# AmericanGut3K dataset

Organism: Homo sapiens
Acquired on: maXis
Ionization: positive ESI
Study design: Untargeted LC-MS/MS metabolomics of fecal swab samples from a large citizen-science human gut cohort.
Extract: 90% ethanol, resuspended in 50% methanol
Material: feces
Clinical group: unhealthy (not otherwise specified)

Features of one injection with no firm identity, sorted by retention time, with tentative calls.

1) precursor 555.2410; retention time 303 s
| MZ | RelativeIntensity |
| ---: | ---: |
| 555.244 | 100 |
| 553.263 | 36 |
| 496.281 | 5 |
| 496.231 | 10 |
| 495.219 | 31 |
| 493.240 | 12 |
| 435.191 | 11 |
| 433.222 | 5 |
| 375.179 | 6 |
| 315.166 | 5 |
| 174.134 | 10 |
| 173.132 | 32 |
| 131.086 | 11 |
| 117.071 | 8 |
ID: Tentative composition C25H40NaO12+.
Annotated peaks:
- 117.071 C9H9+
- 131.086 C10H11+
- 173.132 C13H17+
- 315.166 C12H27O9+
- 375.179 C19H28NaO6+ loss of C6H12O6
- 433.222 C24H33O7+ loss of CH7NaO5
- 493.240 C24H38NaO9+ loss of CH2O3
- 495.219 C23H36NaO10+ loss of C2H4O2
- 496.231 C25H36O10+•
- 555.244 C25H40NaO12+ (precursor)

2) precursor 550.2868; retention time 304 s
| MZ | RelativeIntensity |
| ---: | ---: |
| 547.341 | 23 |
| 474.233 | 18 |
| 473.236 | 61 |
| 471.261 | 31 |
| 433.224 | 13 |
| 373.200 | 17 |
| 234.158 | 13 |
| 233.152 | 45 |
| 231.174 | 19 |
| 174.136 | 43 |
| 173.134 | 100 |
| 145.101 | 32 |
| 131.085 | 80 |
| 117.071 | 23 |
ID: Tentative composition C25H44NO12+. A better scan would help confirm this.

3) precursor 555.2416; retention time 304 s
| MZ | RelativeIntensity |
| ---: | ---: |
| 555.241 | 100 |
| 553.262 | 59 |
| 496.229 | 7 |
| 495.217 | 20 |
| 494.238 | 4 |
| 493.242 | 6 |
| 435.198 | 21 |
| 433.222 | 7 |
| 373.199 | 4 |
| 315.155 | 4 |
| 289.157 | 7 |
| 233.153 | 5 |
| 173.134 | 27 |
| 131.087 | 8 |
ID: Tentative composition C25H40NaO12+. This ion alone may not settle the call.

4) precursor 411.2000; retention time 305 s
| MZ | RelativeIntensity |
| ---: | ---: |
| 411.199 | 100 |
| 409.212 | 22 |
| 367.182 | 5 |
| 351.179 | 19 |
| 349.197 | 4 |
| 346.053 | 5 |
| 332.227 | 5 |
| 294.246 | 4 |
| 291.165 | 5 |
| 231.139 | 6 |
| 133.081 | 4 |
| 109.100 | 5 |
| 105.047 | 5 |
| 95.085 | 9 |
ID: Tentative composition C19H32NaO8+. A better scan would help confirm this.

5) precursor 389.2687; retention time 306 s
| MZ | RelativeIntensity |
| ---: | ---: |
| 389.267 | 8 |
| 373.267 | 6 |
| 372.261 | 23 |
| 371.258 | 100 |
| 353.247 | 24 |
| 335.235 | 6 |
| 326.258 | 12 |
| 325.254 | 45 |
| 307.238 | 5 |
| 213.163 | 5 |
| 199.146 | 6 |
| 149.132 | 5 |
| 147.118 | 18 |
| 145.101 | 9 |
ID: [M+H]+ of C24H36O4; a weak lead is 3,12-Diketocholanic acid, CC(CCC(=O)O)C1CCC2C3CCC4CC(=O)CCC4(C)C3CC(=O)C12C or something close to it. Likely class: Steroids and steroid derivatives.
Chance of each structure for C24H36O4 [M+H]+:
- 32% 3,12-Diketocholanic acid, CC(CCC(=O)O)C1CCC2C3CCC4CC(=O)CCC4(C)C3CC(=O)C12C
- 5% 7,12-Dioxo-5beta-cholan-24-oic acid, CC(CCC(=O)O)C1CCC2C3C(=O)CC4CCCCC4(C)C3CC(=O)C12C
- 63% other
Annotated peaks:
- 145.101 C11H13+
- 149.132 C11H17+
- 213.163 C16H21+ loss of C8H16O4
- 325.254 C23H33O+ loss of CH2O2 + H2O
- 353.247 C24H33O2+ loss of 2 H2O
- 371.258 C24H35O3+ loss of H2O
- 389.267 C24H37O4+ (precursor)

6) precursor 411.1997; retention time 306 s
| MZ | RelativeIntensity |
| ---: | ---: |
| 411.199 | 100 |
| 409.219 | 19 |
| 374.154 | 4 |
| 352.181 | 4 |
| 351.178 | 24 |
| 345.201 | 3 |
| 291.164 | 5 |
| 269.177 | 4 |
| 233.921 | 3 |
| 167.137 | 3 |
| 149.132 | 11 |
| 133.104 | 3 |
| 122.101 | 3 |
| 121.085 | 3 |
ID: Tentative composition C19H32NaO8+. A better scan would help confirm this.

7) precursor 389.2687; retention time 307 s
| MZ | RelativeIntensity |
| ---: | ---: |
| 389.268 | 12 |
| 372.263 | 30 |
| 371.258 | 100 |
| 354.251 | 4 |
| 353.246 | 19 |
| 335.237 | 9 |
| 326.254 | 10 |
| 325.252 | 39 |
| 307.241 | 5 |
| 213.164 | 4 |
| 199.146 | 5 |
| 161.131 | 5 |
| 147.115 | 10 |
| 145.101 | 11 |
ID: [M+H]+ of C24H36O4; a weak lead is 3,12-Diketocholanic acid, CC(CCC(=O)O)C1CCC2C3CCC4CC(=O)CCC4(C)C3CC(=O)C12C or something close to it. Likely class: Steroids and steroid derivatives.
Chance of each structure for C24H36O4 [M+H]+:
- 32% 3,12-Diketocholanic acid, CC(CCC(=O)O)C1CCC2C3CCC4CC(=O)CCC4(C)C3CC(=O)C12C
- 5% 7,12-Dioxo-5beta-cholan-24-oic acid, CC(CCC(=O)O)C1CCC2C3C(=O)CC4CCCCC4(C)C3CC(=O)C12C
- 63% other
Annotated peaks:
- 145.101 C11H13+
- 213.164 C16H21+ loss of C8H16O4
- 307.241 C23H31+ loss of CH6O4
- 325.252 C23H33O+ loss of CH2O2 + H2O
- 335.237 C24H31O+ loss of 3 H2O
- 371.258 C24H35O3+ loss of H2O
- 389.268 C24H37O4+ (precursor)

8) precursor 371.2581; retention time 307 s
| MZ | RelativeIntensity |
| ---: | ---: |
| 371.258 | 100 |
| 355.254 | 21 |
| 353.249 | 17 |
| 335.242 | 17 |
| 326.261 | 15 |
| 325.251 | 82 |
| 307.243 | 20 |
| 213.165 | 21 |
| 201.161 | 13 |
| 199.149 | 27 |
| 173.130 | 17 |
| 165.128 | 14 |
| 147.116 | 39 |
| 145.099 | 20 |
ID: Composition C24H35O3+; not identified further.

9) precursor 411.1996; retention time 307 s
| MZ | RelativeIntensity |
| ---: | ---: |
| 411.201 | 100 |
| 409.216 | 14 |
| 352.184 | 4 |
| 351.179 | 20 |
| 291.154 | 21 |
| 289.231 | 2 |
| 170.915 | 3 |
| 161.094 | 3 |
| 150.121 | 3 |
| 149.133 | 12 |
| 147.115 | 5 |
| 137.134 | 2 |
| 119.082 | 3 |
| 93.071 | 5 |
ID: Tentative composition C19H32NaO8+. A better scan would help confirm this.

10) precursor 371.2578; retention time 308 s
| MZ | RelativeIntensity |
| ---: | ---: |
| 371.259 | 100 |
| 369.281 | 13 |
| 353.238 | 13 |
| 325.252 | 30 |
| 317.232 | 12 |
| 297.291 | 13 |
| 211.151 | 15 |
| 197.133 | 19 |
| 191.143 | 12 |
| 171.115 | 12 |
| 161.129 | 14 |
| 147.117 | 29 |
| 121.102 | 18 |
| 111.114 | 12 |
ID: Composition C24H35O3+; not identified further.

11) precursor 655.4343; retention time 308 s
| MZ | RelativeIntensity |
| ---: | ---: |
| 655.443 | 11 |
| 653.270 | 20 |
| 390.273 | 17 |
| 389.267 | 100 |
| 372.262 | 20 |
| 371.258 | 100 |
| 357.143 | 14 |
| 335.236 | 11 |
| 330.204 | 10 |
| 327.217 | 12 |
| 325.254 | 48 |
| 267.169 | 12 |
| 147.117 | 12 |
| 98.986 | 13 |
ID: Fragments with one fitting formula: 147.117 C11H15+.

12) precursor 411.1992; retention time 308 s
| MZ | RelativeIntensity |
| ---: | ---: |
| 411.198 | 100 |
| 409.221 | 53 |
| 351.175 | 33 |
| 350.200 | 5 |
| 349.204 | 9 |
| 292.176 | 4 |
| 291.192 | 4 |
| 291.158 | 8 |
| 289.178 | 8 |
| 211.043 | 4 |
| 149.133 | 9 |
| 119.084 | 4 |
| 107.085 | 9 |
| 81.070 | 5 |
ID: Composition C19H32NaO8+; not identified further. A better scan would help confirm this.

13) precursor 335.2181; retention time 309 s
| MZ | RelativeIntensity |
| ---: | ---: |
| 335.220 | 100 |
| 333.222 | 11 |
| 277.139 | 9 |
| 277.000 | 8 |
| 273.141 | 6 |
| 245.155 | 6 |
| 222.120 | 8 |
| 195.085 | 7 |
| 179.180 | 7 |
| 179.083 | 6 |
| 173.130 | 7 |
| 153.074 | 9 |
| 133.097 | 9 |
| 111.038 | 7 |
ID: Tentative composition C18H32NaO4+. A better scan would help confirm this.

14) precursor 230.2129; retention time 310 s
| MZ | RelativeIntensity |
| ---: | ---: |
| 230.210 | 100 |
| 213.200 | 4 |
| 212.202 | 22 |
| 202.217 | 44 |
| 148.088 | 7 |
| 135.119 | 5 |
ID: Tentative composition C13H28NO2+.
Annotated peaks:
- 202.217 C12H28NO+ loss of CO
- 230.210 C13H28NO2+ (precursor)

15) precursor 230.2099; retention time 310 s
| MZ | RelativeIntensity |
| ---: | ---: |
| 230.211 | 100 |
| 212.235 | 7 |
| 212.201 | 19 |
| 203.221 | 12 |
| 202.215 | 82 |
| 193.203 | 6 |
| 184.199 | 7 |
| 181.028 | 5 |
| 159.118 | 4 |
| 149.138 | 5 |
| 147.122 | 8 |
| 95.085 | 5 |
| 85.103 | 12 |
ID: Mass differences fit CO to 202.215.

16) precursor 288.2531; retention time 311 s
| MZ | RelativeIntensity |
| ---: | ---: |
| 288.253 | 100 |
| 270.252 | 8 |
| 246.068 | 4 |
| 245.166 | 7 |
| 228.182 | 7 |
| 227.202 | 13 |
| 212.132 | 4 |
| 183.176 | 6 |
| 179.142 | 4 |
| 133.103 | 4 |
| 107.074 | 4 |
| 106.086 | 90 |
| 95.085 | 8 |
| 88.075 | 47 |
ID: [M+H]+ of C16H33NO3; a weak lead is CCCCCCCCCCCCCNC(CO)C(=O)O or something close to it. A better scan would help confirm this.
Chance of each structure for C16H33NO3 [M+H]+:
- 9% CCCCCCCCCCCCCNC(CO)C(=O)O
- 6% 2-(dodecylamino)-4-hydroxybutanoic acid, CCCCCCCCCCCCNC(CCO)C(=O)O
- 85% other
Annotated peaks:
- 95.085 C7H11+ loss of C9H23NO3
- 106.086 C4H12NO2+ loss of C12H22O
- 288.253 C16H34NO3+ (precursor)

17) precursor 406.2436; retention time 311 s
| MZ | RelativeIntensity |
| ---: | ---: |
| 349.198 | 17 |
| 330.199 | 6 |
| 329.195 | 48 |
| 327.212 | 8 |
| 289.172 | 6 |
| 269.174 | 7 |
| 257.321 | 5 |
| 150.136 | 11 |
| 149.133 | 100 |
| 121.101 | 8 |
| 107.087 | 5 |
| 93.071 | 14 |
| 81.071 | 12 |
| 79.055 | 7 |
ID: Tentative composition C19H36NO8+. A better scan would help confirm this.
Annotated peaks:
- 79.055 C6H7+
- 93.071 C7H9+
- 121.101 C9H13+
- 149.133 C11H17+

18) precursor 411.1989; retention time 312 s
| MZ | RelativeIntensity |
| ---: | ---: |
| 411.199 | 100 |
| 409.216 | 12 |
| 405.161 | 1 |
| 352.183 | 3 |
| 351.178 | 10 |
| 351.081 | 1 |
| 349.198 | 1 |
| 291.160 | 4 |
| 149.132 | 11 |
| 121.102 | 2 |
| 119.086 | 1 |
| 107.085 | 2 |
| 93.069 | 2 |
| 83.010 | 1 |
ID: Ion C19H32NaO8+, likely [M+Na]+ of C19H32O8; structure open.

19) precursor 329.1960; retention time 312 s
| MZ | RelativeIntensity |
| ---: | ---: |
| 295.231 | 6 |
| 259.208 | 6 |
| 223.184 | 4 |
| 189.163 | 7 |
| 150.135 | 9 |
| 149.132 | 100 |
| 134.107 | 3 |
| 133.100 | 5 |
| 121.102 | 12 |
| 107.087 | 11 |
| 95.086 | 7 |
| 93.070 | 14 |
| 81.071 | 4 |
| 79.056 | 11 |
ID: Ion C17H29O6+, likely [M+H]+ of C17H28O6; structure open. A better scan would help confirm this.
Annotated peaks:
- 93.070 C7H9+
- 95.086 C7H11+
- 121.102 C9H13+
- 133.100 C10H13+ loss of C7H16O6
- 149.132 C11H17+ loss of C6H12O6
- 189.163 C14H21+ loss of C3H8O6

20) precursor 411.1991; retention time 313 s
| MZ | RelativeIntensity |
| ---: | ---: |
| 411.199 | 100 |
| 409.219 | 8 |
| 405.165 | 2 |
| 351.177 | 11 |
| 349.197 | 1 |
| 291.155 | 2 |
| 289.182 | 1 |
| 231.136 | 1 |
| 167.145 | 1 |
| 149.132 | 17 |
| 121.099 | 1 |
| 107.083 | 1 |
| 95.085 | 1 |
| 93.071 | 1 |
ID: Tentative composition C19H32NaO8+. A better scan would help confirm this.

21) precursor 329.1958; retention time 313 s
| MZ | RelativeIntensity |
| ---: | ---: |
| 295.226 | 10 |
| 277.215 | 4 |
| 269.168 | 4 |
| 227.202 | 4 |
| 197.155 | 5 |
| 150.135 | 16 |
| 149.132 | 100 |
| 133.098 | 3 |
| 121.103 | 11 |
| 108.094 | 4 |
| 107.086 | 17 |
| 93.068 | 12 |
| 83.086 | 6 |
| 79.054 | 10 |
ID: Ion C17H29O6+, likely [M+H]+ of C17H28O6; structure open. A better scan would help confirm this.
Annotated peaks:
- 79.054 C6H7+
- 83.086 C6H11+
- 107.086 C8H11+
- 149.132 C11H17+ loss of C6H12O6

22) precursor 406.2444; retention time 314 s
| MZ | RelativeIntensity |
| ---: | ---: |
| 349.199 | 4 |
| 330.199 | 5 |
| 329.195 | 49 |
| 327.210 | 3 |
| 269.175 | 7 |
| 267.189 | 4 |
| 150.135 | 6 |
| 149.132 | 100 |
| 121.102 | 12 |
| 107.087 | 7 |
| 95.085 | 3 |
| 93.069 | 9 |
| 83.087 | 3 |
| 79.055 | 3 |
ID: Tentative composition C19H36NO8+. A better scan would help confirm this.
Annotated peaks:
- 93.069 C7H9+
- 121.102 C9H13+
- 149.132 C11H17+
- 269.175 C15H25O4+ loss of C4H11NO4
- 329.195 C17H29O6+ loss of C2H7NO2

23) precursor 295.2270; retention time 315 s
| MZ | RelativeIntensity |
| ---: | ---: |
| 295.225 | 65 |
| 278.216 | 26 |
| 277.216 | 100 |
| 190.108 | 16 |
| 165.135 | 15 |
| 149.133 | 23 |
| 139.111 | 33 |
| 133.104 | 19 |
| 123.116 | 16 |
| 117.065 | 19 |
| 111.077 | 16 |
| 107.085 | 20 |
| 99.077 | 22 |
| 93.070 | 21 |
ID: Mass differences fit H2O to 277.216. Fragments with one fitting formula: 149.133 C11H17+, 93.070 C7H9+.

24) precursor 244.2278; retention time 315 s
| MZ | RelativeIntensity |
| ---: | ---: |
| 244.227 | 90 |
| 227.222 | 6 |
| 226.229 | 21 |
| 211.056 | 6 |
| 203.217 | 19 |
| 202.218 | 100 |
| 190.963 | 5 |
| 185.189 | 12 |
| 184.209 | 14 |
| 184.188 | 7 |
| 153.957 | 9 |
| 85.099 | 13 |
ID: Composition C14H30NO2+; not identified further. A better scan would help confirm this.

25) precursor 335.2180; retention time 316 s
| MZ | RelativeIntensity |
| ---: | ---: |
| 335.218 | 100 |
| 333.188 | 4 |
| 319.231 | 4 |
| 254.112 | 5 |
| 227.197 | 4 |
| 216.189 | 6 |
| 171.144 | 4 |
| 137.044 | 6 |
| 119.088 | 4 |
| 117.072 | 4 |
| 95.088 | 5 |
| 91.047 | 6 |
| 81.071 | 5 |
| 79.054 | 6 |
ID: Tentative composition C18H32NaO4+. A better scan would help confirm this.

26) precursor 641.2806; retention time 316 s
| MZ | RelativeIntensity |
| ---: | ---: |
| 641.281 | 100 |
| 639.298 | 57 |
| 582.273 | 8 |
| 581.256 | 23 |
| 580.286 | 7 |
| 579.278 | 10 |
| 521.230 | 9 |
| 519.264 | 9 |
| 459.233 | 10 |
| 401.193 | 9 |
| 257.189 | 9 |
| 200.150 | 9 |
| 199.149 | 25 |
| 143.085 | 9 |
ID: No annotation.

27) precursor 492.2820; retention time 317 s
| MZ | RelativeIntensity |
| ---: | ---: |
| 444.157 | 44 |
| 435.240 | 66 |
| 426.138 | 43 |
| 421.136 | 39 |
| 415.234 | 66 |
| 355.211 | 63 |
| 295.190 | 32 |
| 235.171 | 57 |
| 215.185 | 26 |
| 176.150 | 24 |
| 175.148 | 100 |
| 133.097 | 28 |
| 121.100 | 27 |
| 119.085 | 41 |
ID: Tentative composition C23H42NO10+. A better scan would help confirm this.

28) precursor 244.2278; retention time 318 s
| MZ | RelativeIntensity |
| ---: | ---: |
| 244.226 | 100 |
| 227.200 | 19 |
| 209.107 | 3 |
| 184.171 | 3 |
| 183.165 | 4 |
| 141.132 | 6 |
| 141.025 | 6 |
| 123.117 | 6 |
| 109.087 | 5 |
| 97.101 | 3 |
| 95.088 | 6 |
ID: Fragments with one fitting formula: 97.101 C7H13+.

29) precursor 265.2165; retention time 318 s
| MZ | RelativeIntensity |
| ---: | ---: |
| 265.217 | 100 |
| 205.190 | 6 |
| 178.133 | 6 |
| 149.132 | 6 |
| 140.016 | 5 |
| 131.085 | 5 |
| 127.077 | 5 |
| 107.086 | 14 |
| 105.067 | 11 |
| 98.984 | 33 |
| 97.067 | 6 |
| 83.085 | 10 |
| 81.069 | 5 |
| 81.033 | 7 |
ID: Ion C17H29O2+, likely [M+H]+ of C17H28O2; structure open.
